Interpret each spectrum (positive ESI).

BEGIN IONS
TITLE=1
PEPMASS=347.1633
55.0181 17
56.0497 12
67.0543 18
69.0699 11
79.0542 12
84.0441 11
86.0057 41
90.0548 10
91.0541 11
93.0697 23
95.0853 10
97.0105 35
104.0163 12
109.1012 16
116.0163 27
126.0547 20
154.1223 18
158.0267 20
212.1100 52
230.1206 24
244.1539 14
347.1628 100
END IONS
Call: Ion C15H27N2O5S+, likely [M+H]+ of C15H26N2O5S; structure open. (p = 0.84). Collision energy 27.5.
Fragment ions: 55.0181 C3H3O+; 56.0497 C3H6N+; 67.0543 C5H7+; 69.0699 C5H9+; 79.0542 C6H7+; 84.0441 C4H6NO+; 86.0057 C3H4NS+; 90.0548 C3H8NO2+; 91.0541 C7H7+; 93.0697 C7H9+; 95.0853 C7H11+; 97.0105 C5H5S+; 104.0163 C3H6NOS+; 109.1012 C8H13+; 116.0163 C4H6NOS+; 126.0547 C6H8NO2+; 154.1223 C9H16NO+; 158.0267 C6H8NO2S+; 212.1100 C11H18NOS+; 230.1206 C11H20NO2S+; 244.1539 C12H22NO4+; 347.1628 C15H27N2O5S+ precursor
Structure candidates for C15H26N2O5S [M+H]+, most likely first: O=C(O)CCCCCCCC1NC(C(=O)NCCC(=O)O)CS1 (in silico), p=0.11; other, p=0.89

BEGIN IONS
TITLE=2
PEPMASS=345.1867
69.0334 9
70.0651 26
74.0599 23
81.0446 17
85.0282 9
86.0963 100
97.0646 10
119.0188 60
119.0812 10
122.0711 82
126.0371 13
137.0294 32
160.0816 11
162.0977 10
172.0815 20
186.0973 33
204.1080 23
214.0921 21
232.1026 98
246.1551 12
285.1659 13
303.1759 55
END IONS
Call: Precursor loses C2H2O to 303.1759, C2H4O2 to 285.1659. By mass alone: 122.0711 C6H8N3+, 119.0812 C4H11N2O2+, 97.0646 C6H9O+, 86.0963 C5H12N+, 85.0282 C4H5O2+, 81.0446 C4H5N2+, 74.0599 C3H8NO+, 70.0651 C4H8N+, 69.0334 C4H5O+. Often a marker: 86.0963 (leucine or isoleucine immonium), 70.0651 (proline immonium); isomers are possible. No formula scored well. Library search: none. Collision energy 27.5.

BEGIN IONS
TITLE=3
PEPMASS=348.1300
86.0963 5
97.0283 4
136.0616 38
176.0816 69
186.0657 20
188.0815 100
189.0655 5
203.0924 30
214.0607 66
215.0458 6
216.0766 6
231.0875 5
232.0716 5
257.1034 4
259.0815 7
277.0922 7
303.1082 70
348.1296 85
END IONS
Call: Ion formula probably C15H18N5O5+. (p = 0.64). Collision energy 27.5.
Fragment ions: 86.0963 C5H12N+; 136.0616 C5H6N5+; 176.0816 C9H10N3O+; 186.0657 C10H8N3O+; 188.0815 C10H10N3O+; 189.0655 C10H9N2O2+; 203.0924 C10H11N4O+; 214.0607 C11H8N3O2+; 216.0766 C11H10N3O2+; 231.0875 C11H11N4O2+; 232.0716 C11H10N3O3+; 259.0815 C12H11N4O3+ (C3H7NO2 lost); 277.0922 C12H13N4O4+ (C3H5NO lost); 303.1082 C14H15N4O4+ (CH3NO lost); 348.1296 C15H18N5O5+ precursor

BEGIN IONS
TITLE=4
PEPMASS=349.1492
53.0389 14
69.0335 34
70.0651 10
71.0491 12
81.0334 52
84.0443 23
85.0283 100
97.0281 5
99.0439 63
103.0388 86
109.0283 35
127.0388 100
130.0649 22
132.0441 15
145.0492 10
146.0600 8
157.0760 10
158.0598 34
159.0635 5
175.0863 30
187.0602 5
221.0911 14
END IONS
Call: By mass alone: 157.0760 C10H9N2+, 130.0649 C9H8N+, 127.0388 C6H7O3+, 109.0283 C6H5O2+, 103.0388 C4H7O3+, 99.0439 C5H7O2+, 97.0281 C5H5O2+, 85.0283 C4H5O2+, 84.0443 C4H6NO+, 81.0334 C5H5O+, 71.0491 C4H7O+, 70.0651 C4H8N+, 69.0335 C4H5O+, 53.0389 C4H5+. Often a marker: 130.0649 (indole methylene), 84.0443 (glutamate or glutamine fragment); isomers are possible. No formula scored well. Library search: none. Collision energy 27.5.

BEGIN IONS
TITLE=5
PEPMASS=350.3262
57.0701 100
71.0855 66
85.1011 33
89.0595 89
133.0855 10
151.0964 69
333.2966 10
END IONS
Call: [M+NH4]+ of C19H40O4; a weak lead is 2-[2-(2-tridecoxyethoxy)ethoxy]ethanol, CCCCCCCCCCCCCOCCOCCOCCO or something close to it. (p = 0.58). Collision energy 27.5.
Fragment ions: 57.0701 C4H9+; 71.0855 C5H11+; 85.1011 C6H13+; 151.0964 C6H15O4+
Structure candidates for C19H40O4 [M+NH4]+, most likely first: 2-[2-(2-tridecoxyethoxy)ethoxy]ethanol, CCCCCCCCCCCCCOCCOCCOCCO, p=0.58; 2-[2-[2-(11-methyldodecoxy)ethoxy]ethoxy]ethanol, CC(C)CCCCCCCCCCOCCOCCOCCO, p=0.07; other, p=0.35

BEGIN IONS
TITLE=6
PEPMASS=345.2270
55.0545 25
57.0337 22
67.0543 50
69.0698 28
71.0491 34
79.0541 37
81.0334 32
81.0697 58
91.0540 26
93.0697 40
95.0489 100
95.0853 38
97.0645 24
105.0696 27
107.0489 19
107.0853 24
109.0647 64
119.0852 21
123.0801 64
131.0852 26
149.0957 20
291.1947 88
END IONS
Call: [M+H]+ of C18H32O6; a weak lead is delta14-9-PhytoF, CCC(O)C=CC(O)C1CC(O)C(CCCCCCCC(=O)O)O1 or something close to it. (p = 0.54). Collision energy 27.5.
Fragment ions: 55.0545 C4H7+; 57.0337 C3H5O+; 67.0543 C5H7+; 69.0698 C5H9+; 71.0491 C4H7O+; 79.0541 C6H7+; 81.0334 C5H5O+; 81.0697 C6H9+; 91.0540 C7H7+; 93.0697 C7H9+; 95.0489 C6H7O+; 95.0853 C7H11+; 97.0645 C6H9O+; 105.0696 C8H9+; 107.0489 C7H7O+; 107.0853 C8H11+; 109.0647 C7H9O+; 119.0852 C9H11+; 123.0801 C8H11O+; 131.0852 C10H11+; 149.0957 C10H13O+; 291.1947 C18H27O3+ (3 H2O lost)
Structure candidates for C18H32O6 [M+H]+, most likely first: delta14-10-PhytoF, CCC(O)C=CC1OC(C(O)CCCCCCCC(=O)O)CC1O, p=0.09; delta14-9-PhytoF, CCC(O)C=CC(O)C1CC(O)C(CCCCCCCC(=O)O)O1, p=0.06; other, p=0.85

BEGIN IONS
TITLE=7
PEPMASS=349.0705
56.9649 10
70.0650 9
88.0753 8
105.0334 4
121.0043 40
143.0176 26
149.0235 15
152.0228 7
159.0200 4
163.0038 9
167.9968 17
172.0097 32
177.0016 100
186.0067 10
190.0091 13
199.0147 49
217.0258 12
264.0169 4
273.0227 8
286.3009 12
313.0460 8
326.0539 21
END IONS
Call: By mass alone: 88.0753 C4H10NO+, 70.0650 C4H8N+. No formula scored well. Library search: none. Collision energy 27.5.

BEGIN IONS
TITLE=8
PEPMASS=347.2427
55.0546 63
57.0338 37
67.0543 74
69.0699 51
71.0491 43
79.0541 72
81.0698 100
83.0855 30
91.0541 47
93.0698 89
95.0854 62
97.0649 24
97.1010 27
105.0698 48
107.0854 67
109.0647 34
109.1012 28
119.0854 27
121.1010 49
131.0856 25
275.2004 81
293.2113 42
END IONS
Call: A weak lead: FA 18:1;O4, C18H34O6, [M+H]+. (p = 0.51). Collision energy 27.5.
Fragment ions: 55.0546 C4H7+; 57.0338 C3H5O+; 67.0543 C5H7+; 69.0699 C5H9+; 71.0491 C4H7O+; 79.0541 C6H7+; 81.0698 C6H9+; 83.0855 C6H11+; 91.0541 C7H7+; 93.0698 C7H9+; 95.0854 C7H11+; 97.0649 C6H9O+; 97.1010 C7H13+; 105.0698 C8H9+; 107.0854 C8H11+; 109.0647 C7H9O+; 109.1012 C8H13+; 119.0854 C9H11+; 121.1010 C9H13+; 131.0856 C10H11+; 275.2004 C18H27O2+ (H8O4 lost); 293.2113 C18H29O3+ (3 H2O lost)

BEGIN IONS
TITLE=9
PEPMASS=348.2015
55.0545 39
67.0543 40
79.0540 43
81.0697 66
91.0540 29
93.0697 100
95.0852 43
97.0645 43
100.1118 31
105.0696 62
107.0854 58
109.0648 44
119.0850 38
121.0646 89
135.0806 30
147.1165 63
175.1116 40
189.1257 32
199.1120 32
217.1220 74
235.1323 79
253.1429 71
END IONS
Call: Ion formula probably C16H30NO7+. (p = 0.59). Collision energy 27.5.
Fragment ions: 55.0545 C4H7+; 67.0543 C5H7+; 79.0540 C6H7+; 81.0697 C6H9+; 91.0540 C7H7+; 93.0697 C7H9+; 95.0852 C7H11+; 97.0645 C6H9O+; 100.1118 C6H14N+; 105.0696 C8H9+; 107.0854 C8H11+; 109.0648 C7H9O+; 119.0850 C9H11+; 121.0646 C8H9O+; 135.0806 C9H11O+; 147.1165 C11H15+; 175.1116 C12H15O+; 199.1120 C14H15O+; 217.1220 C14H17O2+; 235.1323 C14H19O3+; 253.1429 C14H21O4+ (C2H9NO3 lost)

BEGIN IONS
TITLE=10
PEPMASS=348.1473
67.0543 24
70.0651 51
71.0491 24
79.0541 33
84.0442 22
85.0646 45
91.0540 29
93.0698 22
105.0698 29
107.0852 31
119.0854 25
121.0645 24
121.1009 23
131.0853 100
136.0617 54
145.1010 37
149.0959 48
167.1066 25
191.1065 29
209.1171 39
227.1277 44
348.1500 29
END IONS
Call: By mass alone: 149.0959 C10H13O+, 145.1010 C11H13+, 136.0617 C5H6N5+, 131.0853 C10H11+, 121.1009 C9H13+, 121.0645 C8H9O+, 119.0854 C9H11+, 107.0852 C8H11+, 105.0698 C8H9+, 93.0698 C7H9+, 91.0540 C7H7+, 85.0646 C5H9O+, 84.0442 C4H6NO+, 79.0541 C6H7+, 71.0491 C4H7O+, 70.0651 C4H8N+, 67.0543 C5H7+. Often a marker: 136.0617 (protonated adenine), 91.0540 (benzyl or tropylium), 84.0442 (glutamate or glutamine fragment); isomers are possible. No formula scored well. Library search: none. Collision energy 27.5.

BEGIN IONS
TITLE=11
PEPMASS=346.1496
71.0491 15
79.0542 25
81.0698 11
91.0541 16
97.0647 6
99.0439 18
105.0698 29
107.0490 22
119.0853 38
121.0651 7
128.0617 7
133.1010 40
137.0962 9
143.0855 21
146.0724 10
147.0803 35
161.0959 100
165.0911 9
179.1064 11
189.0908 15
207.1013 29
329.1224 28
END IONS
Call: Ion C15H24NO8+, likely [M+NH4]+ of C15H20O8; structure open. (p = 0.86). Collision energy 27.5.
Fragment ions: 71.0491 C4H7O+; 79.0542 C6H7+; 81.0698 C6H9+; 91.0541 C7H7+; 97.0647 C6H9O+; 99.0439 C5H7O2+; 105.0698 C8H9+; 107.0490 C7H7O+; 119.0853 C9H11+; 121.0651 C8H9O+; 133.1010 C10H13+; 137.0962 C9H13O+; 143.0855 C11H11+; 146.0724 C10H10O+•; 147.0803 C10H11O+; 161.0959 C11H13O+; 165.0911 C10H13O2+; 179.1064 C11H15O2+; 189.0908 C12H13O2+; 207.1013 C12H15O3+; 329.1224 C15H21O8+ (NH3 lost)
Structure candidates for C15H20O8 [M+NH4]+, most likely first: CC(=CC=CCC(C)C(CC(=O)O)OC(=O)CC(=O)O)C(=O)O (in silico), p=0.10; other, p=0.90

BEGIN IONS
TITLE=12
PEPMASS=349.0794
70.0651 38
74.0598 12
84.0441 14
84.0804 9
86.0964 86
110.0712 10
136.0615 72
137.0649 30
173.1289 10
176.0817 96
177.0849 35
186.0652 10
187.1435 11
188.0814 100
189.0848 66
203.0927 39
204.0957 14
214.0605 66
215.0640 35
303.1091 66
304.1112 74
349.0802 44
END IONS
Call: By mass alone: 136.0615 C5H6N5+, 110.0712 C5H8N3+, 86.0964 C5H12N+, 84.0804 C5H10N+, 84.0441 C4H6NO+, 74.0598 C3H8NO+, 70.0651 C4H8N+. Often a marker: 136.0615 (protonated adenine), 86.0964 (leucine or isoleucine immonium), 70.0651 (proline immonium); isomers are possible. No formula scored well. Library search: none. Collision energy 27.5.

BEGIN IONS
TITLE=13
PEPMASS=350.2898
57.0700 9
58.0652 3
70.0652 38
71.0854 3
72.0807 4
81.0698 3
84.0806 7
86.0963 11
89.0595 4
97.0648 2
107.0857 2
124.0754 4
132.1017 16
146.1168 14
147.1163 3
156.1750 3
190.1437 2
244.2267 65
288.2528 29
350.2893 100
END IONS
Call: Ion C18H40NO5+, likely [M+H]+ of C18H39NO5; structure open. (p = 0.89). Collision energy 27.5.
Fragment ions: 57.0700 C4H9+; 58.0652 C3H8N+; 70.0652 C4H8N+; 71.0854 C5H11+; 72.0807 C4H10N+; 81.0698 C6H9+; 84.0806 C5H10N+; 86.0963 C5H12N+; 124.0754 C7H10NO+; 132.1017 C6H14NO2+; 146.1168 C7H16NO2+; 147.1163 C11H15+; 156.1750 C10H22N+; 244.2267 C14H30NO2+; 288.2528 C16H34NO3+ (C2H6O2 lost); 350.2893 C18H40NO5+ precursor
Structure candidates for C18H39NO5 [M+H]+, most likely first: CCCCCCCCN(CCOCCO)CCOCCOCCO (in silico), p=0.13; other, p=0.87

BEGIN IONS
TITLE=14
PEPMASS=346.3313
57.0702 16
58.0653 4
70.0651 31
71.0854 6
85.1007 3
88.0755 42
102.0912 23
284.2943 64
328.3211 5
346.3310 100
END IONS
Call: [M+H]+ of C20H43NO3; a weak lead is 2-[2-(2-hydroxyethoxy)ethyl-tetradecylamino]ethanol, CCCCCCCCCCCCCCN(CCO)CCOCCO or something close to it. (p = 0.53). Collision energy 27.5.
Fragment ions: 57.0702 C4H9+; 58.0653 C3H8N+; 70.0651 C4H8N+; 71.0854 C5H11+; 85.1007 C6H13+; 88.0755 C4H10NO+; 102.0912 C5H12NO+; 284.2943 C18H38NO+ (C2H6O2 lost); 328.3211 C20H42NO2+ (H2O lost); 346.3310 C20H44NO3+ precursor
Structure candidates for C20H43NO3 [M+H]+, most likely first: 2-[2-(2-hydroxyethoxy)ethyl-tetradecylamino]ethanol, CCCCCCCCCCCCCCN(CCO)CCOCCO, p=0.53; other, p=0.47

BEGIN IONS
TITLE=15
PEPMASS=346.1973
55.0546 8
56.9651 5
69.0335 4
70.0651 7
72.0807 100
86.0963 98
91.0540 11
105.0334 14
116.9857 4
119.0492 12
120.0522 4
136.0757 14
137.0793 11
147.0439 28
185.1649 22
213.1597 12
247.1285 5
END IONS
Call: [M+H]+ of C15H27N3O6; a weak lead is Leu-Asp-Val, CC(C)CC(N)C(=O)NC(CC(=O)O)C(=O)NC(C(=O)O)C(C)C or something close to it. (p = 0.50). Collision energy 27.5.
Fragment ions: 55.0546 C4H7+; 69.0335 C4H5O+; 70.0651 C4H8N+; 72.0807 C4H10N+; 86.0963 C5H12N+; 91.0540 C7H7+; 105.0334 C7H5O+; 119.0492 C8H7O+; 136.0757 C8H10NO+; 147.0439 C9H7O2+; 185.1649 C10H21N2O+; 213.1597 C11H21N2O2+; 247.1285 C10H19N2O5+ (C5H9NO lost)

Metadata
Organism listed for the study: Glycine max
Acquired on: Q Exactive
Study: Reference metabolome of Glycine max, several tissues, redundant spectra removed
